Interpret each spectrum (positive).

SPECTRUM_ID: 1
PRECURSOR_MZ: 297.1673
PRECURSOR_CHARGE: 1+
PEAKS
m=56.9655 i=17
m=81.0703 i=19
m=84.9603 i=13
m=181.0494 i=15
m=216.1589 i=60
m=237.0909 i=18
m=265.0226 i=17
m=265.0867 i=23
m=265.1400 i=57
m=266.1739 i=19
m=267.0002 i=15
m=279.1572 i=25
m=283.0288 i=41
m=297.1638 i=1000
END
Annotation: Mass differences fit H2O to 279.1572. By mass alone: 81.0703 C6H9+. Observed at 5.9 min. Energy setting: 40.

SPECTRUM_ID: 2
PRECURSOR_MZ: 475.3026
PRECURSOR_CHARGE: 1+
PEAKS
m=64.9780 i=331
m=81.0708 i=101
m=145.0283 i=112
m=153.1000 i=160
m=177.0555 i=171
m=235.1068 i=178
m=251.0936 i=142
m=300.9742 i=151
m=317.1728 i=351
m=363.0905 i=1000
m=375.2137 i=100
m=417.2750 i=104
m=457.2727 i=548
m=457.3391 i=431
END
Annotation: No confident match or formula. The spectrum may be mixed. Observed at 5.9 min. Energy setting: 40.

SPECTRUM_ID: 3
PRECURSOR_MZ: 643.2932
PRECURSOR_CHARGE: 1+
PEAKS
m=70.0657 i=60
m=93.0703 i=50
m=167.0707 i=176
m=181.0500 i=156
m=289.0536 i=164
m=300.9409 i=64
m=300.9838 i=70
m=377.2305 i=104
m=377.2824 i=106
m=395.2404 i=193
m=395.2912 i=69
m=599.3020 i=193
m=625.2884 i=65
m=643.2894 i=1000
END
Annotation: By mass alone: 93.0703 C7H9+, 70.0657 C4H8N+. Often a marker: 70.0657 (proline immonium); isomers are possible. Tentative formulas, best first: C34H42F3N4O3S+ 0.15; C26H47N2O16+ 0.08. Observed at 5.9 min. Energy setting: 40.

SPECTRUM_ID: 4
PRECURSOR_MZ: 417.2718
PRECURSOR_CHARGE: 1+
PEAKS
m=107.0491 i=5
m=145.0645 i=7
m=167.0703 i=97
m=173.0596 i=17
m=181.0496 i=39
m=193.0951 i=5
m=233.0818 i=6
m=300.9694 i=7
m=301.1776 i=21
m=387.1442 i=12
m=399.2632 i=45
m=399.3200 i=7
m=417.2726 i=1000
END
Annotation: Likely formula C22H38N2O4 ([M+Na]+, ion C22H38N2NaO4+). Another ion of the same compound would help confirm this. Observed at 5.9 min. Energy setting: 40.
Peak formulas, by exact mass: 107.0491: C7H7O+; 145.0645: C10H9O+; 167.0703: C9H11O3+; 173.0596: C11H9O2+; 181.0496: C9H9O4+; 193.0951: C8H14N2NaO2+; 301.1776: C17H26NaO3+; 399.2632: C22H36N2NaO3+ loss of H2O; 417.2726: C22H38N2NaO4+ precursor

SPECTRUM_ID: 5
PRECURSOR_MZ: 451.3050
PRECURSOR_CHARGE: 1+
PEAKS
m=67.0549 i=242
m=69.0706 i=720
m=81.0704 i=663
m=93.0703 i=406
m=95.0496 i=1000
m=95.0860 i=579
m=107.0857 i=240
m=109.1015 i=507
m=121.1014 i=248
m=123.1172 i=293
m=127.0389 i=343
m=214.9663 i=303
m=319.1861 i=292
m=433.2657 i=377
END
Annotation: Tentative formulas, best first: C26H43O6+ 0.79. Under C26H43O6+: main product ions: 127.0389 C6H7O3+, 123.1172 C9H15+, 121.1014 C9H13+, 109.1015 C8H13+, 107.0857 C8H11+, 95.0860 C7H11+, 95.0496 C6H7O+, 93.0703 C7H9+, 81.0704 C6H9+, 69.0706 C5H9+, 67.0549 C5H7+. The spectrum may be mixed. Observed at 6.0 min. Energy setting: 40.

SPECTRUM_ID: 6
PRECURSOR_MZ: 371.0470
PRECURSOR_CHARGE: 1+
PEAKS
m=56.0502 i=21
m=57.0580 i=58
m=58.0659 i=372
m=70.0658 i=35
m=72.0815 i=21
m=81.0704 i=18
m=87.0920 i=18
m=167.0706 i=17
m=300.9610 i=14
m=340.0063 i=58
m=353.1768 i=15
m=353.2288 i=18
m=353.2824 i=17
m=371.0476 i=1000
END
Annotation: Mass differences fit CH5N to 340.0063. Tentative formulas, best first: C12H11N4O10+ 0.58. If right, neutral C12H10N4O10, [M+H]+. Under C12H11N4O10+: fragment formulas: 340.0063 C11H6N3O10+, 167.0706 C9H11O3+, 56.0502 C3H6N+. Observed at 6.0 min. Energy setting: 40.

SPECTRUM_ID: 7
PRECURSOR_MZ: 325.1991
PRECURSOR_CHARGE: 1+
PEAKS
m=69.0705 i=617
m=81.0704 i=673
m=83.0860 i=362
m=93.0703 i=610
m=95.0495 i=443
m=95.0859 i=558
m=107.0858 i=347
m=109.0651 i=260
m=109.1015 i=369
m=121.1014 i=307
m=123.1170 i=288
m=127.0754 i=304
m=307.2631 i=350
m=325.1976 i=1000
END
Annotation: By mass alone: 127.0754 C7H11O2+, 123.1170 C9H15+, 121.1014 C9H13+, 109.1015 C8H13+, 109.0651 C7H9O+, 107.0858 C8H11+, 95.0859 C7H11+, 95.0495 C6H7O+, 93.0703 C7H9+, 83.0860 C6H11+, 81.0704 C6H9+, 69.0705 C5H9+. The spectrum may be mixed. Observed at 6.0 min. Energy setting: 40.

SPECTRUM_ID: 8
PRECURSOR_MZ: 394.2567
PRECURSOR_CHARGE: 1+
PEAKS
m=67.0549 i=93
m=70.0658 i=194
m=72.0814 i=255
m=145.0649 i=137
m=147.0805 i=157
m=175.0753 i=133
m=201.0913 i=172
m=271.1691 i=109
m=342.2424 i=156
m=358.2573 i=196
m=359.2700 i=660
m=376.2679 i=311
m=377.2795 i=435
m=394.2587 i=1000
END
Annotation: Composition C20H37NNaO5+; not identified further. Another ion of the same compound would help confirm this. The spectrum may be mixed. Observed at 6.0 min. Energy setting: 40.

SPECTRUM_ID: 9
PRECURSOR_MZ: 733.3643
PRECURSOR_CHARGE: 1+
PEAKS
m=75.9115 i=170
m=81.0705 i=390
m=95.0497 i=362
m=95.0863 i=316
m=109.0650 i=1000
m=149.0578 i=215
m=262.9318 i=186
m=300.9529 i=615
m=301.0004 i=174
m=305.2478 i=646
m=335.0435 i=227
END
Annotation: By mass alone: 109.0650 C7H9O+, 95.0863 C7H11+, 95.0497 C6H7O+, 81.0705 C6H9+. Observed at 6.0 min. Energy setting: 40.

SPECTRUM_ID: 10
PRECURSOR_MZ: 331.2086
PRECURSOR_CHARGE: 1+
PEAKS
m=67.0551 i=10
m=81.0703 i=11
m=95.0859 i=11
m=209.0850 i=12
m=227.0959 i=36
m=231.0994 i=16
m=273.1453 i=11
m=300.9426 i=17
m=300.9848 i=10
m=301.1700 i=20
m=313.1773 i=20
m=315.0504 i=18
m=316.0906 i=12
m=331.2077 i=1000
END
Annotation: By mass alone: 95.0859 C7H11+, 81.0703 C6H9+. The spectrum may be mixed. Observed at 6.0 min. Energy setting: 40.

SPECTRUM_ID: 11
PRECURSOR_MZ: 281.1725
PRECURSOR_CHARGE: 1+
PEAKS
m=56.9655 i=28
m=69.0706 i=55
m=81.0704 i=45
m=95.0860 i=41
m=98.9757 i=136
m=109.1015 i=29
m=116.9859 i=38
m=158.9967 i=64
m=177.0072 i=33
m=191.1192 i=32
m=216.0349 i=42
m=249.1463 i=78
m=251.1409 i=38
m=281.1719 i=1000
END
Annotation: Composition C14H26NaO4+; not identified further. A better scan would help confirm this. Observed at 6.0 min. Energy setting: 40.

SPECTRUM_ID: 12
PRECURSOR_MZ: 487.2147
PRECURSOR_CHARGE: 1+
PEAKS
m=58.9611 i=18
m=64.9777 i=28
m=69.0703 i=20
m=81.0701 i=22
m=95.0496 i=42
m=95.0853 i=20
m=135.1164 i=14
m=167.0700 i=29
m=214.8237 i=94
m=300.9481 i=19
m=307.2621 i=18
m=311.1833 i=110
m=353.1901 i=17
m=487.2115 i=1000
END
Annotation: Mass differences fit C6H8O6 to 311.1833. By mass alone: 95.0853 C7H11+, 95.0496 C6H7O+, 81.0701 C6H9+, 69.0703 C5H9+. Observed at 6.0 min. Energy setting: 40.

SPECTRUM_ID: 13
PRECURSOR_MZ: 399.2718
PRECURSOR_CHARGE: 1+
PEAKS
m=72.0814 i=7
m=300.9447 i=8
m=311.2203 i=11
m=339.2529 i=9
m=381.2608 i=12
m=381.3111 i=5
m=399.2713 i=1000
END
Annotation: Ion formula probably C20H40NaO6+. A better scan would help confirm this. Observed at 6.0 min. Energy setting: 40.
Peak formulas, by exact mass: 311.2203: C16H32NaO4+ loss of C4H8O2; 381.2608: C20H38NaO5+ loss of H2O; 399.2713: C20H40NaO6+ precursor

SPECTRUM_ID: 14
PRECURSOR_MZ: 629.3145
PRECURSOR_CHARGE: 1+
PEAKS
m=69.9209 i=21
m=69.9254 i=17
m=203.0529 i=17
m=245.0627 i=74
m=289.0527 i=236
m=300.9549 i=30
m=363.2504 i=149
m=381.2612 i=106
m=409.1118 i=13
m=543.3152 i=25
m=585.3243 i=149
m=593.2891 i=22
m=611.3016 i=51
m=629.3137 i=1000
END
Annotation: Likely formula C29H50O13 ([M+Na]+, ion C29H50NaO13+). Observed at 6.0 min. Energy setting: 40.
Peak formulas, by exact mass: 203.0529: C6H12NaO6+; 289.0527: C9H14NaO9+; 363.2504: C20H36NaO4+; 381.2612: C20H38NaO5+; 543.3152: C26H48NaO10+ loss of C3H2O3; 585.3243: C28H50NaO11+ loss of CO2; 629.3137: C29H50NaO13+ precursor

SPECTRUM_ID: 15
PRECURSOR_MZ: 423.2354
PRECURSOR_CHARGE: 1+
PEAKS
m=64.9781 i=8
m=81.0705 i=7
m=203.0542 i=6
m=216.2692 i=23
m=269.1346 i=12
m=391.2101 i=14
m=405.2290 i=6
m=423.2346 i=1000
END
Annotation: Ion formula probably C21H36NaO7+. Another ion of the same compound would help confirm this. Observed at 6.0 min. Energy setting: 40.

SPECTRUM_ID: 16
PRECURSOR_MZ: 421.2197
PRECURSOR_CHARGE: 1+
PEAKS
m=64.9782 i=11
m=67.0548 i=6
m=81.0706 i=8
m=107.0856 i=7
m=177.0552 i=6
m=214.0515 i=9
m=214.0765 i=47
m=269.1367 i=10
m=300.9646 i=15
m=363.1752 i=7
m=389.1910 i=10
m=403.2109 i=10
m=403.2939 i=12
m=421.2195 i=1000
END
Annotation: Ion formula probably C21H34NaO7+. Observed at 6.0 min. Energy setting: 40.
Peak formulas, by exact mass: 67.0548: C5H7+; 81.0706: C6H9+; 107.0856: C8H11+; 177.0552: C10H9O3+; 269.1367: C12H22NaO5+; 403.2109: C21H32NaO6+ loss of H2O; 421.2195: C21H34NaO7+ precursor

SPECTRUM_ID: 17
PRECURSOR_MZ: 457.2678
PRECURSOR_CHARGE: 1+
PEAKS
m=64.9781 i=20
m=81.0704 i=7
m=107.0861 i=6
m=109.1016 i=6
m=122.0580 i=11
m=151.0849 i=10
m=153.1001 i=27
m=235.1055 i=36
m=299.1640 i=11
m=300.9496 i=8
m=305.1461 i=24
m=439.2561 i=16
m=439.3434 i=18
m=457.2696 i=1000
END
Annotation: By mass alone: 109.1016 C8H13+, 107.0861 C8H11+, 81.0704 C6H9+. Observed at 6.0 min. Energy setting: 40.

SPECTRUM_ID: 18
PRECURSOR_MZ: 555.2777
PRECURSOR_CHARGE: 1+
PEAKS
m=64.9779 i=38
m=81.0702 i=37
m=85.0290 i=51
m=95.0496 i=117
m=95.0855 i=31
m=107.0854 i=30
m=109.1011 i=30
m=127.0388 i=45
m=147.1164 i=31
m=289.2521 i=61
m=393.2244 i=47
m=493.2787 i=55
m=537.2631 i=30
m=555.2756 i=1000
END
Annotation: By mass alone: 109.1011 C8H13+, 107.0854 C8H11+, 95.0855 C7H11+, 95.0496 C6H7O+, 85.0290 C4H5O2+, 81.0702 C6H9+. Observed at 6.0 min. Energy setting: 40.

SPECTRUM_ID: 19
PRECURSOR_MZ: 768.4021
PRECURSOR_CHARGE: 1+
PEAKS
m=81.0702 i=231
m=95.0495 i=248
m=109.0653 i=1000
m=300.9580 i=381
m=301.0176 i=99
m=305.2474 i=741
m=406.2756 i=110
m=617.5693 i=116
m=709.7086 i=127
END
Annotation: Likely formula C35H58O17 ([M+NH4]+, ion C35H62NO17+). Another ion of the same compound would help confirm this. Observed at 6.0 min. Energy setting: 40.
Peak formulas, by exact mass: 81.0702: C6H9+; 95.0495: C6H7O+; 109.0653: C7H9O+; 305.2474: C20H33O2+; 406.2756: C27H36NO2+

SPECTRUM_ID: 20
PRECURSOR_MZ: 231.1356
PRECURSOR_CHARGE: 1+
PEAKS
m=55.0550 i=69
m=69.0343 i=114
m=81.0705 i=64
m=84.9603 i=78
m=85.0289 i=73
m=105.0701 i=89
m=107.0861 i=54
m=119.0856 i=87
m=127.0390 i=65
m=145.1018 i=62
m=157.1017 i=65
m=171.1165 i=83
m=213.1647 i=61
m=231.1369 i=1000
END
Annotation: By mass alone: 157.1017 C12H13+, 127.0390 C6H7O3+, 119.0856 C9H11+, 107.0861 C8H11+, 105.0701 C8H9+, 85.0289 C4H5O2+, 81.0705 C6H9+, 69.0343 C4H5O+, 55.0550 C4H7+. Tentative formulas, best first: C13H20NaO2+ 0.24. Observed at 6.0 min. Energy setting: 40.

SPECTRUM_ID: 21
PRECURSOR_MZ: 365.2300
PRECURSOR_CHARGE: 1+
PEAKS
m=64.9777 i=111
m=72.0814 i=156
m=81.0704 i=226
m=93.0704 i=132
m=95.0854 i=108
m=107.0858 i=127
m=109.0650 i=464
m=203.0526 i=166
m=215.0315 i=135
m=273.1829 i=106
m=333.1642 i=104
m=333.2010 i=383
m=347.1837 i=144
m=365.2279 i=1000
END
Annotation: By mass alone: 109.0650 C7H9O+, 107.0858 C8H11+, 95.0854 C7H11+, 93.0704 C7H9+, 81.0704 C6H9+, 72.0814 C4H10N+. The spectrum may be mixed. Observed at 6.0 min. Energy setting: 40.

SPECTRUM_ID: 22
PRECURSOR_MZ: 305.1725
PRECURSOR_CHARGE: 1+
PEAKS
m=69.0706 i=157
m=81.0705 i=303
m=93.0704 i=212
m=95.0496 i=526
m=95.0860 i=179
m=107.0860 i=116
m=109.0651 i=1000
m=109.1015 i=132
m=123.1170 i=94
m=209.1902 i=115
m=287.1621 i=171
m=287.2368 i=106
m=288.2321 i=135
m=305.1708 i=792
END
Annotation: By mass alone: 123.1170 C9H15+, 109.1015 C8H13+, 109.0651 C7H9O+, 107.0860 C8H11+, 95.0860 C7H11+, 95.0496 C6H7O+, 93.0704 C7H9+, 81.0705 C6H9+, 69.0706 C5H9+. Tentative formulas, best first: C16H26NaO4+ 0.30. The spectrum may be mixed. Observed at 6.0 min. Energy setting: 40.

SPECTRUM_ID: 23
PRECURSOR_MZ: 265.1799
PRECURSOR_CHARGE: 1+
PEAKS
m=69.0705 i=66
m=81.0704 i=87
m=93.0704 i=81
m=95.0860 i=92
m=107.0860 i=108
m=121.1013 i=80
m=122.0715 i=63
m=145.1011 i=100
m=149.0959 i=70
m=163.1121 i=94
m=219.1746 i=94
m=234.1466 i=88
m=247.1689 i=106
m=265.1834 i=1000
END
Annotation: Mass differences fit CH2O2 to 219.1746. By mass alone: 163.1121 C11H15O+, 145.1011 C11H13+, 121.1013 C9H13+, 107.0860 C8H11+, 95.0860 C7H11+, 93.0704 C7H9+, 81.0704 C6H9+, 69.0705 C5H9+. The spectrum may be mixed. Observed at 6.0 min. Energy setting: 40.

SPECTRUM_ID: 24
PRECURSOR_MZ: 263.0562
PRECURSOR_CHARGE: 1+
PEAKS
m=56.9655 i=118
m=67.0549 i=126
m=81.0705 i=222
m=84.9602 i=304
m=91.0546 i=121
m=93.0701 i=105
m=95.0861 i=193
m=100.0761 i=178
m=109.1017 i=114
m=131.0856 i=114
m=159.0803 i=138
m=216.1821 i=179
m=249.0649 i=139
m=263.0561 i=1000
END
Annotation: By mass alone: 131.0856 C10H11+, 100.0761 C5H10NO+, 93.0701 C7H9+, 91.0546 C7H7+, 67.0549 C5H7+. Often a marker: 91.0546 (benzyl or tropylium); isomers are possible. The spectrum may be mixed. Observed at 6.0 min. Energy setting: 40.

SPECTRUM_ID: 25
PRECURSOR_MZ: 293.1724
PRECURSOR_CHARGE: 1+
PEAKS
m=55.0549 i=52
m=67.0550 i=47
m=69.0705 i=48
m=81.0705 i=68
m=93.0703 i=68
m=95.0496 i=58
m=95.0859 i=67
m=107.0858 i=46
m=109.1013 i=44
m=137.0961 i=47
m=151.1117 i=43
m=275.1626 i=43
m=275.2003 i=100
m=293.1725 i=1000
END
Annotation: Likely formula C15H26O4 ([M+Na]+, ion C15H26NaO4+). The spectrum may be mixed. Observed at 6.0 min. Energy setting: 40.
Peak formulas, by exact mass: 55.0549: C4H7+; 67.0550: C5H7+; 69.0705: C5H9+; 81.0705: C6H9+; 93.0703: C7H9+; 95.0496: C6H7O+; 95.0859: C7H11+; 107.0858: C8H11+; 109.1013: C8H13+; 137.0961: C9H13O+; 151.1117: C10H15O+; 275.1626: C15H24NaO3+ loss of H2O; 293.1725: C15H26NaO4+ precursor

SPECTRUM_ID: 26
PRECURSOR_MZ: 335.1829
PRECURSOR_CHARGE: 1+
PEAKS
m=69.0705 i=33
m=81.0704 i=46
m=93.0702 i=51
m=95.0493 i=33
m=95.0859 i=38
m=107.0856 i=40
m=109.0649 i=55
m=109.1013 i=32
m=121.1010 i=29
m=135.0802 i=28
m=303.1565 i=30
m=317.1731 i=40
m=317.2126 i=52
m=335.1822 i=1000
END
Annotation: Mass differences fit H2O to 317.1731, CH4O to 303.1565. By mass alone: 121.1010 C9H13+, 109.1013 C8H13+, 109.0649 C7H9O+, 107.0856 C8H11+, 95.0859 C7H11+, 95.0493 C6H7O+, 93.0702 C7H9+, 81.0704 C6H9+, 69.0705 C5H9+. The spectrum may be mixed. Observed at 6.0 min. Energy setting: 40.

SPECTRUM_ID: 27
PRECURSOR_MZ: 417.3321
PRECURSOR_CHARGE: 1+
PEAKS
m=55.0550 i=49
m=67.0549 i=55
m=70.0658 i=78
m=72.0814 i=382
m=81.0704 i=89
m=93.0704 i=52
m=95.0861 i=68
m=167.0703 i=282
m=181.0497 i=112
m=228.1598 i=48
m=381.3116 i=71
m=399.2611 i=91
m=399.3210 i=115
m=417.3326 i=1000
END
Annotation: Ion formula probably C22H45N2O5+. Another ion of the same compound would help confirm this. The spectrum may be mixed. Observed at 6.0 min. Energy setting: 40.
Peak formulas, by exact mass: 55.0550: C4H7+; 67.0549: C5H7+; 70.0658: C4H8N+; 72.0814: C4H10N+; 81.0704: C6H9+; 93.0704: C7H9+; 95.0861: C7H11+; 167.0703: C9H11O3+; 181.0497: C9H9O4+; 228.1598: C12H22NO3+; 381.3116: C22H41N2O3+ loss of 2 H2O; 417.3326: C22H45N2O5+ precursor

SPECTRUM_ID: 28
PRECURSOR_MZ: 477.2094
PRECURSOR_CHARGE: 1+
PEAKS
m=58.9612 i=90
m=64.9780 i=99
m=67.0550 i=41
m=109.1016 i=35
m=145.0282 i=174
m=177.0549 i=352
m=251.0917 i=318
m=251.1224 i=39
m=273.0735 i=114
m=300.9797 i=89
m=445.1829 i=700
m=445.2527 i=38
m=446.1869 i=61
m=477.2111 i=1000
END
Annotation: Likely formula C23H34O9 ([M+Na]+, ion C23H34NaO9+). Observed at 6.0 min. Energy setting: 40.
Peak formulas, by exact mass: 67.0550: C5H7+; 109.1016: C8H13+; 145.0282: C9H5O2+; 177.0549: C10H9O3+; 251.0917: C13H15O5+; 273.0735: C13H14NaO5+; 445.1829: C22H30NaO8+ loss of CH4O; 477.2111: C23H34NaO9+ precursor

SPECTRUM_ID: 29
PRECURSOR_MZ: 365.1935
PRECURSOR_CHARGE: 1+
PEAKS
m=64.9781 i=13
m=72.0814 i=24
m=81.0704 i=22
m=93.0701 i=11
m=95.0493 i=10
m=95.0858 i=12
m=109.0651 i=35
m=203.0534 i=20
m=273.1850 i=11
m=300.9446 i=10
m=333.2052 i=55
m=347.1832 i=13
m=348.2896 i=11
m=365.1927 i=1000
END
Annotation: Mass differences fit H2O to 347.1832. By mass alone: 109.0651 C7H9O+, 95.0858 C7H11+, 95.0493 C6H7O+, 93.0701 C7H9+, 81.0704 C6H9+, 72.0814 C4H10N+. Observed at 6.0 min. Energy setting: 40.

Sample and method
Source: Triticum aestivum
Instrument: Thermo Q Exactive HF-X Orbitrap
Strain: Zhoumai 22
Material: grain
Extract: 80% methanol
Method: positive polarity, C18
This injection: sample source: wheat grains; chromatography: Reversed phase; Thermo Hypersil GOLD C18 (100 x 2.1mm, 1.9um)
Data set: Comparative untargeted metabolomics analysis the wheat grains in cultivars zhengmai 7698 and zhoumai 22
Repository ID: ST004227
